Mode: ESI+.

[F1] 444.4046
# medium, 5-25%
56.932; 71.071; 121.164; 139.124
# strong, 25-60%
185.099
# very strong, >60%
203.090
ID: The ion is C26H54NO4+. A better scan would help confirm this. Some main peaks are unassigned, so the spectrum may be mixed. Retention time: 3576 s.

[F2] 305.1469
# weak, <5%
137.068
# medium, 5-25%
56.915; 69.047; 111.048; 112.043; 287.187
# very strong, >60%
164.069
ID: Best ion formula, uncertain: C14H22N2NaO4+. Another ion of the same compound would help confirm this. Retention time: 3576 s.

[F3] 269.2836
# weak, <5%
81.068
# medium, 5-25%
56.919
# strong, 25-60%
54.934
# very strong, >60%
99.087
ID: Best ion formula, uncertain: C18H37O+. A better scan would help confirm this. Some main peaks are unassigned, so the spectrum may be mixed. Retention time: 3576 s.

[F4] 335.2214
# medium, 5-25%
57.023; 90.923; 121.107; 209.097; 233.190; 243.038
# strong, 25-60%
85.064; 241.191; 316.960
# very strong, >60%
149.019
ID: Best ion formula, uncertain: C20H31O4+. Retention time: 3576 s.

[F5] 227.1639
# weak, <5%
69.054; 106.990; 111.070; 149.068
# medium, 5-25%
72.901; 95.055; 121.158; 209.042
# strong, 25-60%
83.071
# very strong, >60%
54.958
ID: The ion is C13H23O3+. A better scan would help confirm this. Some main peaks are unassigned, so the spectrum may be mixed. Retention time: 3578 s.

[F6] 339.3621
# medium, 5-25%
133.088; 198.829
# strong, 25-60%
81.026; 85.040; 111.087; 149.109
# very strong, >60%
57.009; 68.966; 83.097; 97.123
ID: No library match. No formula scored well. Retention time: 3578 s.

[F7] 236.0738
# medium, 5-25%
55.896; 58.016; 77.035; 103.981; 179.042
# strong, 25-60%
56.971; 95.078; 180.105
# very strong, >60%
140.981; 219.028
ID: Best ion formula, uncertain: C12H14NO2S+. A better scan would help confirm this. Some main peaks are unassigned, so the spectrum may be mixed. Retention time: 3579 s.

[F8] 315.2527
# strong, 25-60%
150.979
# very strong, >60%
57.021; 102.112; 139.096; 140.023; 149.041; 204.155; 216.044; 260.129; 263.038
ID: Best ion formula, uncertain: C18H35O4+. A better scan would help confirm this. Some main peaks are unassigned, so the spectrum may be mixed. Retention time: 3579 s.

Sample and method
Organism or sample type: Homo sapiens
MS platform: Orbitrap Eclipse
Preparation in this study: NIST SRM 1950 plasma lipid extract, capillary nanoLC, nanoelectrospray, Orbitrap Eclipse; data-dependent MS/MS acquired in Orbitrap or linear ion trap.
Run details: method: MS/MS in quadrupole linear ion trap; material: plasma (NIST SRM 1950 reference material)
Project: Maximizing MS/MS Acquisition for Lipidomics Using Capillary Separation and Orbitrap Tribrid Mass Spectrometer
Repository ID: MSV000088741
